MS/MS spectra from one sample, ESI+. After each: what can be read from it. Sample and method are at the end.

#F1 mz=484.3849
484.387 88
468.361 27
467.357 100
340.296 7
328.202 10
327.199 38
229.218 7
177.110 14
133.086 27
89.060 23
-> Neutral losses: NH3 to 467.357. Small ions: 89.060 C4H9O2+. Commonly read as 89.060 (polyethylene glycol unit), though other structures fit. Elutes at 5.9 min.

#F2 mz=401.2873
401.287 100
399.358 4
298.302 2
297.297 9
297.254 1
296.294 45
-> The ion is C20H42NaO6+. This ion alone may not settle the call. Elutes at 5.9 min.

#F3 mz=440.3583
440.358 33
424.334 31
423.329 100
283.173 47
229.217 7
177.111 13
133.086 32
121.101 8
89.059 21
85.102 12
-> Tentatively CCCCCCCCCCOCCOCCOCCOCCOCCOCCO or a related isomer (C22H46O7, [M+NH4]+). Class: Organooxygen compounds. Estimated probability 0.61. Elutes at 5.9 min.
Possible structures for C22H46O7 [M+NH4]+ (probability): CCCCCCCCCCOCCOCCOCCOCCOCCOCCO (0.61) | CC(C)CCCCCCCOCCOCCOCCOCCOCCOCCO (0.05) | CCCCCC(CCC)COCCOCCOCCOCCOCCOCCO (0.03) | other (0.31)
Assigned peaks: m/z 440.358 C22H50NO7+ precursor | m/z 423.329 C22H47O7+ (NH3 lost) | m/z 283.173 C12H27O7+ | m/z 229.217 C14H29O2+ | m/z 177.111 C8H17O4+ | m/z 133.086 C6H13O3+ | m/z 121.101 C9H13+ | m/z 89.059 C4H9O2+ | m/z 85.102 C6H13+

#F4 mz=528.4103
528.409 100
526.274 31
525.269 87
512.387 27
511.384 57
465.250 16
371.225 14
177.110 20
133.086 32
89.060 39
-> Ion C26H58NO9+, likely [M+NH4]+ of C26H54O9; structure open. Elutes at 5.9 min.

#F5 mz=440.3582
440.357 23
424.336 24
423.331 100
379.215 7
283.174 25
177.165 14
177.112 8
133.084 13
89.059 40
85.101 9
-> Ion C22H50NO7+, likely [M+NH4]+ of C22H46O7; structure open. Class: Organooxygen compounds. A better scan would help confirm this. Estimated probability 0.92. Elutes at 5.9 min.
Possible structures for C22H46O7 [M+NH4]+ (probability): CCCCCCCCCCOCCOCCOCCOCCOCCOCCO (0.37) | CCCCCCCCC(C)OCCOCCOCCOCCOCCOCCO (in silico) (0.04) | CCCCCC(CCC)COCCOCCOCCOCCOCCOCCO (0.04) | other (0.55)
Assigned peaks: m/z 440.357 C22H50NO7+ precursor | m/z 423.331 C22H47O7+ (NH3 lost) | m/z 283.174 C12H27O7+ | m/z 177.112 C8H17O4+ | m/z 89.059 C4H9O2+ | m/z 85.101 C6H13+

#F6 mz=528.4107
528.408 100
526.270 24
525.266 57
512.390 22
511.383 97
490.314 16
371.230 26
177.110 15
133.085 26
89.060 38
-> Tentative composition C26H58NO9+. A better scan would help confirm this. Elutes at 5.9 min.

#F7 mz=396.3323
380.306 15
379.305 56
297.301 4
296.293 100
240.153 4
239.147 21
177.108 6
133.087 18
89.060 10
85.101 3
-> The ion is C20H46NO6+. Class: Organooxygen compounds. A better scan would help confirm this. Estimated probability 0.93. Elutes at 5.9 min.
Assigned peaks: m/z 379.305 C20H43O6+ (NH3 lost) | m/z 296.293 C19H38NO+ | m/z 89.060 C4H9O2+

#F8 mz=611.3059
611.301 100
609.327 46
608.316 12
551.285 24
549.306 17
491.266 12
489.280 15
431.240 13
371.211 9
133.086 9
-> Tentative composition C29H48NaO12+. A better scan would help confirm this. Elutes at 5.9 min.

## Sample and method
Source: Homo sapiens
Instrument: maXis
Study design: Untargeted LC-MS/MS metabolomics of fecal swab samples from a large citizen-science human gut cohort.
Clinical group: healthy
Material: feces
Extract: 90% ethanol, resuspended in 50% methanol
Dataset: AmericanGut3K dataset
